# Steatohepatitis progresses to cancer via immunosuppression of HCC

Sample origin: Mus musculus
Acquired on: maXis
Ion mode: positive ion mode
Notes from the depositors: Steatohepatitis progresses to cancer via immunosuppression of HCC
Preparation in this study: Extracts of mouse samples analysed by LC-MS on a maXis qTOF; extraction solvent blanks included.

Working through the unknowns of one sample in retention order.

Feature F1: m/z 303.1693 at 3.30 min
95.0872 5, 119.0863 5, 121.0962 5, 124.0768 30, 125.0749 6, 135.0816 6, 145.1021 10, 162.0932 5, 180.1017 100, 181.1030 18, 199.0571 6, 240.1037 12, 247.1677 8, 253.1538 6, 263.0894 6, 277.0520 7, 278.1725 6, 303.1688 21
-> C17H23N2O3+; most likely C17H22N2O3 as [M+H]+. No structure assigned. A better scan would help confirm this. Confidence 0.75.
Peak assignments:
  119.0863 C9H11+
  124.0768 C7H10NO+
  145.1021 C11H13+
  180.1017 C10H14NO2+
  253.1538 C13H21N2O3+ loss of C4H2
  303.1688 C17H23N2O3+ precursor

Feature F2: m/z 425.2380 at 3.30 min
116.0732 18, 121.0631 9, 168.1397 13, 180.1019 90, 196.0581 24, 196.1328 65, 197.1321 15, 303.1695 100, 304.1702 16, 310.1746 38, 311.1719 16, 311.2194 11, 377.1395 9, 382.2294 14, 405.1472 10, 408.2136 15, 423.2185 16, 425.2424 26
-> Tentative composition C20H33N4O6+. A better scan would help confirm this. Confidence 0.73.
Peak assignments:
  180.1019 C10H14NO2+
  196.1328 C11H18NO2+
  197.1321 C15H17+
  303.1695 C17H23N2O3+
  310.1746 C15H24N3O4+
  311.1719 C14H23N4O4+
  408.2136 C20H30N3O6+ loss of NH3
  425.2424 C20H33N4O6+ precursor

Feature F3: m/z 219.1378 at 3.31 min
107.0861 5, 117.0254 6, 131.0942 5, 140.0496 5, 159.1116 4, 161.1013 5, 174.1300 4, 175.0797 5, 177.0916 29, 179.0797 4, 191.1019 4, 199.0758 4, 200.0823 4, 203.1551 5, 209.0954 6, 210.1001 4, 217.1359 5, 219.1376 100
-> Tentative composition C14H19O2+.

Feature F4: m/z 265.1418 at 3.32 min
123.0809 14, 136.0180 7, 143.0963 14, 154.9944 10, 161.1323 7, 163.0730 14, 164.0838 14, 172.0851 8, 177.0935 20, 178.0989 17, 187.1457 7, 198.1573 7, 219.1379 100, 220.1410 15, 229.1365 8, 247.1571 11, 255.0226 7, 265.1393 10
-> Ion formula C15H21O4+; adduct and structure open. A better scan would help confirm this. Confidence 0.94.
Peak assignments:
  123.0809 C8H11O+
  161.1323 C12H17+
  164.0838 C10H12O2+•
  178.0989 C11H14O2+•
  219.1379 C14H19O2+ loss of CH2O2

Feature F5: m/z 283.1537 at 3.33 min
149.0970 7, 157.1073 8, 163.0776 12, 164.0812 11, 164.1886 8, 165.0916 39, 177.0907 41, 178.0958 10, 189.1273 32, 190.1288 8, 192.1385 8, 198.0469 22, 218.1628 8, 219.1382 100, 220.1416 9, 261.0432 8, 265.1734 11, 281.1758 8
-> C15H23O5+; most likely C15H22O5 as [M+H]+. No structure assigned. Confidence 0.76.
Peak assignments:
  149.0970 C10H13O+
  165.0916 C10H13O2+
  177.0907 C11H13O2+
  189.1273 C13H17O+ loss of C2H6O4
  219.1382 C14H19O2+ loss of CH2O2 + H2O

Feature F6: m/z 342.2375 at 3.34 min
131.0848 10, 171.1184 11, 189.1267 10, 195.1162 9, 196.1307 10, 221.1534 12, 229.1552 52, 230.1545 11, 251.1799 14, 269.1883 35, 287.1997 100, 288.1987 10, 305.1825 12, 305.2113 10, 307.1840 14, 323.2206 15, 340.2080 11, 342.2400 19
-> [M+H]+ of C17H31N3O4; a weak lead is diprotin A, CCC(C)C(N)C(=O)N1CCCC1C(=O)NC(C(=O)O)C(C)CC or something close to it. A better scan would help confirm this. Confidence 0.50.
Peak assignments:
  131.0848 C10H11+
  195.1162 C15H15+
  221.1534 C14H21O2+
  229.1552 C11H21N2O3+
  230.1545 C15H20NO+
  269.1883 C17H23N3+•
  287.1997 C17H25N3O+•
  323.2206 C17H29N3O3+•
  342.2400 C17H32N3O4+ precursor
Ranked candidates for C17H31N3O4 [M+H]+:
  diprotin A, CCC(C)C(N)C(=O)N1CCCC1C(=O)NC(C(=O)O)C(C)CC (0.31)
  Leu-Pro-Ile, CCC(C)C(NC(=O)C1CCCN1C(=O)C(N)CC(C)C)C(=O)O (0.04)
  Ile-Pro-Leu, CCC(C)C(N)C(=O)N1CCCC1C(=O)NC(CC(C)C)C(=O)O (0.03)
  other (0.62)

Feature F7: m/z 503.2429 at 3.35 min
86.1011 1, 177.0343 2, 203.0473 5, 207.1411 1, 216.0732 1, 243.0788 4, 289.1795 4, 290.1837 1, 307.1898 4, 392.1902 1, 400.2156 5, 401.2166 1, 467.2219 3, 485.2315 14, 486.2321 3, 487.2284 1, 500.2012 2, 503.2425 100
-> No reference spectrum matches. No confident formula. Losses from the precursor: H2O to 485.2315, 2 H2O to 467.2219.

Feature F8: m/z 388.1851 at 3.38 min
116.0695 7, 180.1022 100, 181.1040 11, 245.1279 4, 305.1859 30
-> C20H26N3O5+; most likely C20H25N3O5 as [M+H]+. No structure assigned. Class: Carboxylic acids and derivatives. A better scan would help confirm this. Confidence 0.89.
Peak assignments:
  180.1022 C10H14NO2+
  245.1279 C14H17N2O2+
  305.1859 C17H25N2O3+ loss of C3HNO2
Ranked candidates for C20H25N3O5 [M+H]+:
  O=CN1CCCC1C(=O)NC(Cc1ccccc1)C(=O)N1CCCC1C(=O)O (in silico) (0.16)
  other (0.84)

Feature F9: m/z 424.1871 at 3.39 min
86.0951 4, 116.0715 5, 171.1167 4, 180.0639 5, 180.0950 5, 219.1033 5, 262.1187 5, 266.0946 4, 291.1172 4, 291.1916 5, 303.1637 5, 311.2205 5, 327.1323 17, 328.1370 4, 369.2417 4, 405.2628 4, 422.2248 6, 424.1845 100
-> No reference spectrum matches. No confident formula. Fragments with one fitting formula: 171.1167 C13H15+, 116.0715 C5H10NO2+.

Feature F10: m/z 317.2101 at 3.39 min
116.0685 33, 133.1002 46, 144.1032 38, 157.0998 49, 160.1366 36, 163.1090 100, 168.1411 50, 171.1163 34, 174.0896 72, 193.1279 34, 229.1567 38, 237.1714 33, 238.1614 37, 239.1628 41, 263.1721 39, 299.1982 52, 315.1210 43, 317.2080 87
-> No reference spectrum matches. No confident formula. Losses from the precursor: C6H6 to 239.1628. Fragments with one fitting formula: 171.1163 C13H15+.

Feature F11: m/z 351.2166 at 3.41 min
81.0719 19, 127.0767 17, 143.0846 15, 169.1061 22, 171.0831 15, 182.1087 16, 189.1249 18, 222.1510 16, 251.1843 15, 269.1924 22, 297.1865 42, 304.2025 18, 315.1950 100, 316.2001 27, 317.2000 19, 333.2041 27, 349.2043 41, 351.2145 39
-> Ion formula C20H31O5+; adduct and structure open.

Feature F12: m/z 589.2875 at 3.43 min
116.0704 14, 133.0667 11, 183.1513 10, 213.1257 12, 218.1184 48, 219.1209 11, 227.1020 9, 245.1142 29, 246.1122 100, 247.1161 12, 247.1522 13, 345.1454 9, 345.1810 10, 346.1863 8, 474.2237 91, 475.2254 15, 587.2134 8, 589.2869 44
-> C29H41N4O9+; most likely C29H40N4O9 as [M+H]+. No structure assigned. Confidence 0.88.
Peak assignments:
  116.0704 C5H10NO2+
  213.1257 C13H15N3+•
  218.1184 C13H16NO2+
  227.1020 C10H15N2O4+
  245.1142 C10H17N2O5+
  246.1122 C14H16NO3+
  345.1454 C18H21N2O5+
  345.1810 C19H25N2O4+
  346.1863 C16H28NO7+
  474.2237 C24H32N3O7+
  589.2869 C29H41N4O9+ precursor

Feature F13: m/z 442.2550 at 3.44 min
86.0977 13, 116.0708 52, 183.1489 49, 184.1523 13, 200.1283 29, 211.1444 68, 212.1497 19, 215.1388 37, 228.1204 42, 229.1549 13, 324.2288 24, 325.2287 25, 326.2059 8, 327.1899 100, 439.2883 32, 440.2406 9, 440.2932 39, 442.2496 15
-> [M+H]+ of C21H35N3O7; a weak lead is COC(=O)CCC(=O)NC(CC(C)C)C(=O)NC(C(=O)N1CCCC1C(=O)O)C(C)C or something close to it. Class: Carboxylic acids and derivatives. Confidence 0.51.
Peak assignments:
  116.0708 C5H10NO2+
  183.1489 C10H19N2O+
  200.1283 C10H18NO3+
  211.1444 C11H19N2O2+
  215.1388 C10H19N2O3+
  228.1204 C6H18N3O6+
  229.1549 C11H21N2O3+
  324.2288 C17H30N3O3+
  326.2059 C16H28N3O4+
  327.1899 C16H27N2O5+
Ranked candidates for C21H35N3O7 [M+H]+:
  COC(=O)CCC(=O)NC(CC(C)C)C(=O)NC(C(=O)N1CCCC1C(=O)O)C(C)C (0.11)
  CC(C)CC(NC(=O)CCCC(=O)O)C(=O)NC(C(=O)N1CCCC1C(=O)O)C(C)C (in silico) (0.03)
  other (0.86)

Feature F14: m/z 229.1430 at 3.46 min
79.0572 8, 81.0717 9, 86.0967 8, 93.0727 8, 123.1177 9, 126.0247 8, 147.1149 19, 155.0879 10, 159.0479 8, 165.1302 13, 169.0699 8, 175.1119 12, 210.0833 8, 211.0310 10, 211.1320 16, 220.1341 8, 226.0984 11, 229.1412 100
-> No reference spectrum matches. No confident formula. Losses from the precursor: H2O to 211.1320, 3 H2O to 175.1119. Fragments with one fitting formula: 123.1177 C9H15+, 86.0967 C5H12N+.

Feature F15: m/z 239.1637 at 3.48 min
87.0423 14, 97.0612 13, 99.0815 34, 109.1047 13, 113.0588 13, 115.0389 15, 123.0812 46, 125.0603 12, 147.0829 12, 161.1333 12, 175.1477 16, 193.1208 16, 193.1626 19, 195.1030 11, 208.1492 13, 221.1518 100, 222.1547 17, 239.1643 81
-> Ion formula C14H23O3+; adduct and structure open.
